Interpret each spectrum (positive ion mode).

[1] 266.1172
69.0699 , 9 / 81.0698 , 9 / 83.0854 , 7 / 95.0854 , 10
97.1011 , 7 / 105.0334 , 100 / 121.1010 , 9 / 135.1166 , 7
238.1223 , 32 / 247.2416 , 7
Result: Losses from the precursor: CO to 238.1223. Ion C17H16NO2+, likely [M+H]+ of C17H15NO2; structure open. Retention 6.5 min.

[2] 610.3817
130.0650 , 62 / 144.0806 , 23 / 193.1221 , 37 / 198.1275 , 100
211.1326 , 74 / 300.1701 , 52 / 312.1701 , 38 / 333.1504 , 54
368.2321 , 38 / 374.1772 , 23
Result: Low-mass fragments fit 144.0806 C10H10N+, 130.0650 C9H8N+. Possible markers: 130.0650 (indole methylene). No confident formula. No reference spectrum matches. Retention 6.5 min.

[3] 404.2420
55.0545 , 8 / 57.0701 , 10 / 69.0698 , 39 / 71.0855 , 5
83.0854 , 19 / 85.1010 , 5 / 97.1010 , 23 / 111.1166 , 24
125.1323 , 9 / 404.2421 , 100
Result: Assigned ions: 111.1166 C8H15+, 97.1010 C7H13+, 69.0698 C5H9+. Best ion formula, uncertain: C23H34NO5+. Retention 6.6 min.

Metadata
Source given for the study: Alternaria
Mass spectrometer: Q Exactive
Study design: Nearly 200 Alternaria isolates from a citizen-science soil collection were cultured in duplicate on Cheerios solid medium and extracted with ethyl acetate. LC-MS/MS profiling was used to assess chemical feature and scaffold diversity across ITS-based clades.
Time: 3 weeks
Method: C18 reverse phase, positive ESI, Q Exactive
Material: fungal culture extract
Extract: ethyl acetate
Study: Chemical and Genetic Fungal Diversity
